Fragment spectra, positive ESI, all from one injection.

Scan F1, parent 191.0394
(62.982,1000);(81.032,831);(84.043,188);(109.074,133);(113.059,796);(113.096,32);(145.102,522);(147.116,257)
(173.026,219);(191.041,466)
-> Not annotated. It comes off at 28.0 min.

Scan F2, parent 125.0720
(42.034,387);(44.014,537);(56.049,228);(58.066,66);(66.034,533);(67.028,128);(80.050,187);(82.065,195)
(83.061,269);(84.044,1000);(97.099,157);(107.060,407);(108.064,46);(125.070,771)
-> Precursor loses C2H2O to 83.061, CH3NO to 80.050. Low-mass fragments fit 107.060 C6H7N2+, 84.044 C4H6NO+, 82.065 C5H8N+, 80.050 C5H6N+, 67.028 C3H3N2+, 66.034 C4H4N+, 58.066 C3H8N+, 56.049 C3H6N+, 42.034 C2H4N+. It comes off at 26.8 min.

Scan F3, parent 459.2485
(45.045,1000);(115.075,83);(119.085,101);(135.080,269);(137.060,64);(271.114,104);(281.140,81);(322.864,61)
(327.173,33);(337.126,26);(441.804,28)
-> Low-mass fragments fit 119.085 C9H11+, 115.075 C6H11O2+. Ranked ion formulas (unconfirmed): C25H35N2O6+ (74% of fragment height). It comes off at 25.8 min.

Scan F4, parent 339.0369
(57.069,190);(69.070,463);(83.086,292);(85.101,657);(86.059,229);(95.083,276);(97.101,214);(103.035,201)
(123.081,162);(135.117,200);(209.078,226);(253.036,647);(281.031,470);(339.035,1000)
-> Precursor loses C3H2O3 to 253.036. Low-mass fragments fit 135.117 C10H15+, 123.081 C8H11O+, 97.101 C7H13+, 86.059 C4H8NO+, 85.101 C6H13+, 83.086 C6H11+, 69.070 C5H9+, 57.069 C4H9+. It comes off at 24.1 min.

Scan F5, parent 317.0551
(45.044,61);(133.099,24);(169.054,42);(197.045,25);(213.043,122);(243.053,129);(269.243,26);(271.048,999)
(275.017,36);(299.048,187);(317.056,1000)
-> Ranked ion formulas (unconfirmed): C10H13N4O6S+ (67% of fragment height). It comes off at 26.6 min.

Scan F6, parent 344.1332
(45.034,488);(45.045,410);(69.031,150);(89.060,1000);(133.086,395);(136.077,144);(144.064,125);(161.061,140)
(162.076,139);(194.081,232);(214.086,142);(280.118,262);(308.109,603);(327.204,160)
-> [M+H]+ of C15H21NO8; a weak lead is N-Fructosyl tyrosine, O=C(O)C(Cc1ccc(O)cc1)NCC1(O)OC(CO)C(O)C1O or something close to it. Class: Carboxylic acids and derivatives. (p = 0.65). It comes off at 26.3 min.
Peaks:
280.118 C14H18NO5+
214.086 C13H12NO2+
194.081 C10H12NO3+
162.076 C6H12NO4+
144.064 C6H10NO3+
133.086 C6H13O3+
89.060 C4H9O2+
45.034 C2H5O+
Candidates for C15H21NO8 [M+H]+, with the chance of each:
N-Fructosyl tyrosine, O=C(O)C(Cc1ccc(O)cc1)NCC1(O)OC(CO)C(O)C1O, p=0.07
N-(1-deoxy-fructopyranos-1-yl)-tyrosine betaine, O=C(O)C(Cc1ccc(O)cc1)NCC1(O)OCC(O)C(O)C1O, p=0.07
something else, p=0.86

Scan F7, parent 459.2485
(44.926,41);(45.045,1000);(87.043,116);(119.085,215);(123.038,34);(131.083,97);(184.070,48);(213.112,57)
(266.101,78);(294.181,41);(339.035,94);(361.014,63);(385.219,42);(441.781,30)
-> Low-mass fragments fit 119.085 C9H11+, 87.043 C4H7O2+. It comes off at 25.2 min.

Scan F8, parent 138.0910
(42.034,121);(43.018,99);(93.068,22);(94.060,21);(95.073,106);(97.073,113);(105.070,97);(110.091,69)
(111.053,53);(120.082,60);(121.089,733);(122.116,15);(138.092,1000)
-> Ion C8H12NO+, likely [M+H]+ of C8H11NO; structure open. (p = 0.72). It comes off at 27.8 min.
Peaks:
138.092 C8H12NO+ (precursor)
121.089 C8H11N+•
43.018 C2H3O+
42.034 C2H4N+
Candidates, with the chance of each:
2,4,6-Trimethylpyridine 1-oxide, Cc1cc(C)[n+]([O-])c(C)c1 as [M+H]+, p=0.25
1-hydroxy-2,4,5-trimethylpyridin-1-ium, Cc1cc(C)[n+](O)cc1C as [M]+, p=0.13
1-hydroxy-2,3,6-trimethylpyridin-1-ium, Cc1ccc(C)[n+](O)c1C as [M]+, p=0.09
1-hydroxy-2,3,4-trimethylpyridin-1-ium, Cc1cc[n+](O)c(C)c1C as [M]+, p=0.07
2,3,5-trimethyl-1-oxidopyridin-1-ium, Cc1cc(C)c(C)[n+]([O-])c1 as [M+H]+, p=0.04
something else, p=0.42

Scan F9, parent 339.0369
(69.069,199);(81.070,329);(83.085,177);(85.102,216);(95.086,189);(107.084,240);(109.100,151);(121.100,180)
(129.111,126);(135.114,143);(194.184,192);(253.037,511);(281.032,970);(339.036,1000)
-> Precursor loses C3H2O3 to 253.037. Low-mass fragments fit 109.100 C8H13+, 95.086 C7H11+, 85.102 C6H13+, 83.085 C6H11+, 81.070 C6H9+, 69.069 C5H9+. Ranked ion formulas (unconfirmed): C11H15O10S+ (67% of fragment height). It comes off at 26.3 min.

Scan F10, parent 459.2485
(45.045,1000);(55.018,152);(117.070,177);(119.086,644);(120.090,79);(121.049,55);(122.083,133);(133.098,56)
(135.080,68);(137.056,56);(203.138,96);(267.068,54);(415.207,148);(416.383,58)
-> Low-mass fragments fit 135.080 C9H11O+, 117.070 C9H9+, 55.018 C3H3O+. It comes off at 24.6 min.

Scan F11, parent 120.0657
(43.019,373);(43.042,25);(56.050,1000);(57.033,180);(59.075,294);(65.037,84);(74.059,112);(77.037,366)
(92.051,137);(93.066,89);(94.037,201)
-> Ion C4H10NO3+, likely [M+H]+ of C4H9NO3; structure open. It comes off at 24.9 min.

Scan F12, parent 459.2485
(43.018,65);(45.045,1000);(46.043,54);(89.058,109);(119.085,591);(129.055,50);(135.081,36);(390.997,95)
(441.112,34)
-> Low-mass fragments fit 129.055 C6H9O3+, 119.085 C9H11+, 43.018 C2H3O+. It comes off at 28.1 min.

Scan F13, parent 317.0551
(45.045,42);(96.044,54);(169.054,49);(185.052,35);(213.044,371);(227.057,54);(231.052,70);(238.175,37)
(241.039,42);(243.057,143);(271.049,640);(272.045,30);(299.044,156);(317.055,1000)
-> Precursor loses H2O to 299.044, CH2O2 to 271.049. Ranked ion formulas (unconfirmed): C10H13N4O6S+ (85% of fragment height). It comes off at 24.4 min.

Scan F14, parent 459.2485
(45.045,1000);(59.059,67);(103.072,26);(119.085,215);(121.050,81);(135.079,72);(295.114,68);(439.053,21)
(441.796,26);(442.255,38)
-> Low-mass fragments fit 119.085 C9H11+, 59.059 C2H7N2+. It comes off at 27.4 min.

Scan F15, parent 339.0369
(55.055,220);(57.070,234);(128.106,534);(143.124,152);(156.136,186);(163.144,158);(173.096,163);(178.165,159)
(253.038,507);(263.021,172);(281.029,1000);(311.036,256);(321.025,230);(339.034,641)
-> Precursor loses C3H2O3 to 253.038. Low-mass fragments fit 57.070 C4H9+, 55.055 C4H7+. It comes off at 27.4 min.

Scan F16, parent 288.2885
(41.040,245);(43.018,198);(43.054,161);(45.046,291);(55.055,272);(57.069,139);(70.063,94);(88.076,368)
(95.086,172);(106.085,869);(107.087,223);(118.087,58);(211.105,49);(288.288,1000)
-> Low-mass fragments fit 88.076 C4H10NO+, 55.055 C4H7+, 43.054 C3H7+, 43.018 C2H3O+. It comes off at 27.3 min.

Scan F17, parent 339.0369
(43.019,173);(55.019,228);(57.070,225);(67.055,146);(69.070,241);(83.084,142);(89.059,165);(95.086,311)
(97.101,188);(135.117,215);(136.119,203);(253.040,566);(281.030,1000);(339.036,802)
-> Low-mass fragments fit 135.117 C10H15+, 97.101 C7H13+, 95.086 C7H11+, 89.059 C4H9O2+, 69.070 C5H9+, 67.055 C5H7+, 57.070 C4H9+, 55.019 C3H3O+. It comes off at 25.1 min.

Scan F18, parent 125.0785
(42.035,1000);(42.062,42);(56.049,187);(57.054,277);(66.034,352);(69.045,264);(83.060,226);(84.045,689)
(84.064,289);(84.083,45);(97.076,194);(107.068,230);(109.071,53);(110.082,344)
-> Precursor loses H2O to 107.068. Low-mass fragments fit 56.049 C3H6N+. It comes off at 27.1 min.

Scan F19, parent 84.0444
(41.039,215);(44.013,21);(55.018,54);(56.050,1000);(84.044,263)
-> Ion C4H6NO+, likely [M+H]+ of C4H5NO; structure open. (p = 0.78). It comes off at 27.9 min.
Peaks:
84.044 C4H6NO+ (precursor)
56.050 C3H6N+
55.018 C3H3O+
41.039 C3H5+
Candidates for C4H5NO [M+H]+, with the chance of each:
1H-pyrrol-2-ol, Oc1ccc[nH]1, p=0.07
3-methylideneazetidin-2-one, C=C1CNC1=O, p=0.05
allyl isocyanate, C=CCN=C=O, p=0.04
something else, p=0.84

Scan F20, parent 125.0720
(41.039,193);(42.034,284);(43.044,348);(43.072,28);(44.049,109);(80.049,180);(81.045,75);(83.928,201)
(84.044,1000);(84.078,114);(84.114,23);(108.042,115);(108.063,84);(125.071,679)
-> Low-mass fragments fit 84.044 C4H6NO+, 81.045 C4H5N2+, 80.049 C5H6N+, 42.034 C2H4N+, 41.039 C3H5+. It comes off at 27.6 min.

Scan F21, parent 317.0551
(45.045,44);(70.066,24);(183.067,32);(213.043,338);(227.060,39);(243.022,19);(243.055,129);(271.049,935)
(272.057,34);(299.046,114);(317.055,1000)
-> Precursor loses H2O to 299.046, CH2O2 to 271.049, C2H2O3 to 243.055. Ranked ion formulas (unconfirmed): C15H10FN2O5+ (84% of fragment height). Top candidate: [M+H]+ of C15H9FN2O5. Assuming C15H10FN2O5+: main product ions: 299.046 C15H8FN2O4+, 271.049 C14H8FN2O3+, 243.055 C13H8FN2O2+, 227.060 C13H8FN2O+. It comes off at 25.0 min.

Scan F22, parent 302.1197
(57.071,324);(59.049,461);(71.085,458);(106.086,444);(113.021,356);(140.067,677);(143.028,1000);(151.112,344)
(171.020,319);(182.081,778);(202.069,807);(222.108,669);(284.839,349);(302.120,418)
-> Precursor loses C6H10O5 to 140.067. Low-mass fragments fit 106.086 C4H12NO2+, 71.085 C5H11+, 59.049 C3H7O+. It comes off at 24.4 min.

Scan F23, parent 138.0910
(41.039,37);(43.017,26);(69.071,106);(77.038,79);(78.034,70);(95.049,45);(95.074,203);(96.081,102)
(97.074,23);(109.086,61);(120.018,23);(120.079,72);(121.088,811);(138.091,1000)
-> Ion C8H12NO+, likely [M+H]+ of C8H11NO; structure open. (p = 0.72). It comes off at 27.2 min.
Peaks:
138.091 C8H12NO+ (precursor)
121.088 C8H11N+•
96.081 C6H10N+
95.049 C6H7O+
78.034 C5H4N+
77.038 C6H5+
41.039 C3H5+
Candidates, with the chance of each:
2,4,6-Trimethylpyridine 1-oxide, Cc1cc(C)[n+]([O-])c(C)c1 as [M+H]+, p=0.25
1-hydroxy-2,4,5-trimethylpyridin-1-ium, Cc1cc(C)[n+](O)cc1C as [M]+, p=0.13
1-hydroxy-2,3,6-trimethylpyridin-1-ium, Cc1ccc(C)[n+](O)c1C as [M]+, p=0.09
1-hydroxy-2,3,4-trimethylpyridin-1-ium, Cc1cc[n+](O)c(C)c1C as [M]+, p=0.07
2,3,5-trimethyl-1-oxidopyridin-1-ium, Cc1cc(C)c(C)[n+]([O-])c1 as [M+H]+, p=0.04
something else, p=0.42

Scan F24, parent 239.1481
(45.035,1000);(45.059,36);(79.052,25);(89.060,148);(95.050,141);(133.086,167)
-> Best ion formula, uncertain: C10H23O6+. The call may need more than this one scan. It comes off at 28.0 min.

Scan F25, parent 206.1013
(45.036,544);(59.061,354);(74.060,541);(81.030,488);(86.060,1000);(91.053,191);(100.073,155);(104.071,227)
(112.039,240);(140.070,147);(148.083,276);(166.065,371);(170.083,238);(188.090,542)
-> The ion is C8H16NO5+. It comes off at 24.3 min.

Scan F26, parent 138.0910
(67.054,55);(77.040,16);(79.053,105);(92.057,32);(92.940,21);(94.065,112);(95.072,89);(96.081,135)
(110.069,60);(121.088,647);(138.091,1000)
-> Ion C8H12NO+, likely [M+H]+ of C8H11NO; structure open. (p = 0.72). It comes off at 24.5 min.
Peaks:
138.091 C8H12NO+ (precursor)
121.088 C8H11N+•
96.081 C6H10N+
94.065 C6H8N+
79.053 C6H7+
67.054 C5H7+
Candidates, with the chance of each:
2,4,6-Trimethylpyridine 1-oxide, Cc1cc(C)[n+]([O-])c(C)c1 as [M+H]+, p=0.25
1-hydroxy-2,4,5-trimethylpyridin-1-ium, Cc1cc(C)[n+](O)cc1C as [M]+, p=0.13
1-hydroxy-2,3,6-trimethylpyridin-1-ium, Cc1ccc(C)[n+](O)c1C as [M]+, p=0.09
1-hydroxy-2,3,4-trimethylpyridin-1-ium, Cc1cc[n+](O)c(C)c1C as [M]+, p=0.07
2,3,5-trimethyl-1-oxidopyridin-1-ium, Cc1cc(C)c(C)[n+]([O-])c1 as [M+H]+, p=0.04
something else, p=0.42

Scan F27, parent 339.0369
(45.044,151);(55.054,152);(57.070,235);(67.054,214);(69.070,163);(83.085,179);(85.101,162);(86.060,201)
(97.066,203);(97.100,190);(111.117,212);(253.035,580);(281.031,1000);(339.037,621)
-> Precursor loses C3H2O3 to 253.035. Low-mass fragments fit 111.117 C8H15+, 97.100 C7H13+, 86.060 C4H8NO+, 85.101 C6H13+, 83.085 C6H11+, 69.070 C5H9+, 67.054 C5H7+, 57.070 C4H9+, 55.054 C4H7+. It comes off at 25.8 min.

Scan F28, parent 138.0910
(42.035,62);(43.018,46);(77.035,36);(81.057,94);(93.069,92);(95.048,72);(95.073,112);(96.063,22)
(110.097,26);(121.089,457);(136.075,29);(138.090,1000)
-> Ion C8H12NO+, likely [M+H]+ of C8H11NO; structure open. (p = 0.71). It comes off at 25.6 min.
Peaks:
138.090 C8H12NO+ (precursor)
121.089 C8H11N+•
110.097 C7H12N+
95.048 C6H7O+
93.069 C7H9+
43.018 C2H3O+
Candidates, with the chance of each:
2,4,6-Trimethylpyridine 1-oxide, Cc1cc(C)[n+]([O-])c(C)c1 as [M+H]+, p=0.25
1-hydroxy-2,4,5-trimethylpyridin-1-ium, Cc1cc(C)[n+](O)cc1C as [M]+, p=0.13
1-hydroxy-2,3,6-trimethylpyridin-1-ium, Cc1ccc(C)[n+](O)c1C as [M]+, p=0.09
1-hydroxy-2,3,4-trimethylpyridin-1-ium, Cc1cc[n+](O)c(C)c1C as [M]+, p=0.07
2,3,5-trimethyl-1-oxidopyridin-1-ium, Cc1cc(C)c(C)[n+]([O-])c1 as [M+H]+, p=0.04
something else, p=0.42

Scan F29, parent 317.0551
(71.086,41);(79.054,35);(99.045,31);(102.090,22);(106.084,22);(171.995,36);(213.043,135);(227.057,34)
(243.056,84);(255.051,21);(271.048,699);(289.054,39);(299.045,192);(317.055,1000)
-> Precursor loses H2O to 299.045, C2H2O3 to 243.056. Low-mass fragments fit 79.054 C6H7+, 71.086 C5H11+. Ranked ion formulas (unconfirmed): C10H13N4O6S+ (79% of fragment height). It comes off at 25.5 min.

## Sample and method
Species: Homo sapiens
MS platform: 6545 Q-TOF LC/MS
Data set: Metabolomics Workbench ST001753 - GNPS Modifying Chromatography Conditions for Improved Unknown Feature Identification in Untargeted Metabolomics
Tags: GNPS
